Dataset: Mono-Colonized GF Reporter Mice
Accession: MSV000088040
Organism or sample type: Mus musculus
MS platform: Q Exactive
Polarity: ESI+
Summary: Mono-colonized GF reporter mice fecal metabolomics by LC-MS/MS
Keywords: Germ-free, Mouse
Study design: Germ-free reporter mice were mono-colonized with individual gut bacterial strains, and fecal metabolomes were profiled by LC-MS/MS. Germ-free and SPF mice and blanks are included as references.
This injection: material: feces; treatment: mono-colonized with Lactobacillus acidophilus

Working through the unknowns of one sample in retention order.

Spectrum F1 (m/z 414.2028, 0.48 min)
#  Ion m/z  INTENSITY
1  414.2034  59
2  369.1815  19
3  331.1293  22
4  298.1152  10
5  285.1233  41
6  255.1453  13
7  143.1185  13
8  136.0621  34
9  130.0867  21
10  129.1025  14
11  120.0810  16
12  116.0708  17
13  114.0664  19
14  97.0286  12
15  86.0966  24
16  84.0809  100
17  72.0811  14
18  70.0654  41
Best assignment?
Losses from the precursor: CH3NO to 369.1815. Small ions: 143.1185 C7H15N2O+, 136.0621 C5H6N5+, 130.0867 C6H12NO2+, 129.1025 C6H13N2O+, 120.0810 C8H10N+, 116.0708 C5H10NO2+, 114.0664 C4H8N3O+, 97.0286 C5H5O2+, 86.0966 C5H12N+, 84.0809 C5H10N+, 72.0811 C4H10N+, 70.0654 C4H8N+. Commonly read as 136.0621 (protonated adenine), 120.0810 (phenylalanine immonium), 86.0966 (leucine or isoleucine immonium), though other structures fit. No confident formula. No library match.

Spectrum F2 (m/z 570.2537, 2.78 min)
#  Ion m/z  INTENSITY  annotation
1  518.5961  4
2  472.9869  4
3  267.1227  4  C14H19O5+
4  255.7619  4
5  250.1157  18
6  249.1123  100  C14H17O4+
7  189.2375  4
8  187.0748  5  C12H11O2+
9  136.9531  4
10  117.8999  4
11  116.0708  8
12  86.0965  10
13  84.0807  4
14  70.0654  9
Which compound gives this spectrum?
Best ion formula, uncertain: C27H40NO12+.
Possible structures for C27H36O12 [M+NH4]+ (probability): Lyoniside, COc1cc(C2c3c(cc(OC)c(O)c3OC)CC(CO)C2COC2OCC(O)C(O)C2O)cc(OC)c1O: 0.25 | COc1cc(C2c3c(cc(OC)c(OC4OCC(O)C(O)C4O)c3OC)CC(CO)C2CO)cc(OC)c1O: 0.04 | something else: 0.71

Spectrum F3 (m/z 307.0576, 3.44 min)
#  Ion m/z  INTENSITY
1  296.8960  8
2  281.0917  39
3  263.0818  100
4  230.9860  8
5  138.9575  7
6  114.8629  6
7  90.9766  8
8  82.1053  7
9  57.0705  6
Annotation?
Best ion formula, uncertain: C16H12NaO5+. Another ion of the same compound would help confirm this. Some main peaks are unassigned, so the spectrum may be mixed.

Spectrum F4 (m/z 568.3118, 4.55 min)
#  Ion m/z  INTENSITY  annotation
1  529.5053  8
2  457.9673  7
3  364.1911  7
4  291.0881  10  C18H13NO3+•
5  262.2230  7
6  217.0862  17  C13H13O3+
7  212.0233  7
8  198.2393  6
9  193.1593  10  C13H21O+
10  192.1538  6
11  191.1072  21  C12H15O2+
12  175.0755  10  C11H11O2+
13  152.0790  19
14  151.0757  100  C9H11O2+
15  72.0752  6
16  50.0746  5
What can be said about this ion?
Ion C29H46NO10+, likely [M+NH4]+ of C29H42O10; structure open.
